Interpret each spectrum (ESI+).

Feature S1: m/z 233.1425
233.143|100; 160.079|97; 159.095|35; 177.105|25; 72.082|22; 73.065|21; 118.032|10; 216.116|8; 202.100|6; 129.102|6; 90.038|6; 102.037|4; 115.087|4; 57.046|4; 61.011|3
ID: Ion formula probably C9H21N4OS+. Estimated probability 0.53. RT = 0.6 min.
Candidates for C9H20N4OS [M+H]+, with the chance of each: 12% CN=C(N)NCCCCNC(=O)CSC (in silico); 88% something else

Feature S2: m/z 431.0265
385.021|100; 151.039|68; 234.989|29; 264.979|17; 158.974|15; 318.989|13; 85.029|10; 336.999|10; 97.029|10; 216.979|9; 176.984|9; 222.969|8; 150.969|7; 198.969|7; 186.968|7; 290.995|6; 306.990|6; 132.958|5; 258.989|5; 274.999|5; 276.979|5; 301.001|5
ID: Precursor loses CH2O2 to 385.021. By mass alone: 97.029 C5H5O2+, 85.029 C4H5O2+. Ranked ion formulas (unconfirmed): C14H18NaO10P2+ (score 0.11, explains 100%). RT = 0.6 min

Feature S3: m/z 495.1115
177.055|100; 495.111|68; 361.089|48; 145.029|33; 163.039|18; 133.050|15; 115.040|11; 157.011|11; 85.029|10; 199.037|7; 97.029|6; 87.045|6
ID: By mass alone: 115.040 C5H7O3+, 97.029 C5H5O2+, 87.045 C4H7O2+, 85.029 C4H5O2+. Ranked ion formulas (unconfirmed): C20H24NaO13+ (score 0.80, explains 100%); C26H23O8S+ (score 0.12, explains 95%). Top candidate: [M+Na]+ of C20H24O13. RT = 1.0 min

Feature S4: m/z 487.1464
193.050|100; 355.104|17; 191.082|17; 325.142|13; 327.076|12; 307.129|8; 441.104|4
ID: Precursor loses C5H8O4 to 355.104. Ranked ion formulas (unconfirmed): C22H23N4O9+ (score 0.13, explains 88%). RT = 1.1 min

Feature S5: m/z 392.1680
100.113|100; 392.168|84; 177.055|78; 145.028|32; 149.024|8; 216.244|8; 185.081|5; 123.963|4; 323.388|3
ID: By mass alone: 100.113 C6H14N+. Ranked ion formulas (unconfirmed): C18H27NNaO7+ (score 0.40, explains 82%); C13H31NO10P+ (score 0.16, explains 82%). RT = 1.2 min

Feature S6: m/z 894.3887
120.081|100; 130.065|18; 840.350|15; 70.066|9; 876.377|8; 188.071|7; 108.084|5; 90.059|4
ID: By mass alone: 130.065 C9H8N+, 120.081 C8H10N+, 70.066 C4H8N+. Often a marker: 130.065 (indole methylene), 120.081 (phenylalanine immonium); isomers are possible. RT = 1.8 min

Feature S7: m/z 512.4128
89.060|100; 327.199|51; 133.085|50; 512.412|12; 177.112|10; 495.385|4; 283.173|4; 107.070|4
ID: Ion formula probably C26H58NO8+. A better scan would help confirm this. RT = 7.6 min

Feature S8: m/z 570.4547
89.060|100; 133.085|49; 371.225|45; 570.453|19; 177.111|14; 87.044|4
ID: Ion formula probably C29H64NO9+. The call may need more than this one scan. Estimated probability 0.54. RT = 7.7 min.
Candidates for C29H60O9 [M+NH4]+, with the chance of each: 10% CCCCCCCCCCCCCOCCOCCOCCOCCOCCOCCOCCOCCO; 90% something else

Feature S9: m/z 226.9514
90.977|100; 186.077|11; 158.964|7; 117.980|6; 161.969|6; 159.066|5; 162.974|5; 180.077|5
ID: Reads as inorganic or metal-containing ion. Estimated probability 0.80. RT = 8.2 min

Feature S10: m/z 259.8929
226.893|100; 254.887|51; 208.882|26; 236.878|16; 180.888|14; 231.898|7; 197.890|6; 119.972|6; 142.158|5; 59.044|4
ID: Reads as inorganic or metal-containing ion. Estimated probability 0.80. RT = 8.6 min

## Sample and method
Organism: Solanum tuberosum
MS platform: Orbitrap
Study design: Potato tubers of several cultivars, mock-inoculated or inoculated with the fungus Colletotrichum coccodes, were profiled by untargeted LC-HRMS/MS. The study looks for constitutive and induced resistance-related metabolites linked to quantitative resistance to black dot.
Material: tuber skin (periderm)
Extract: methanol with 1% acetic acid
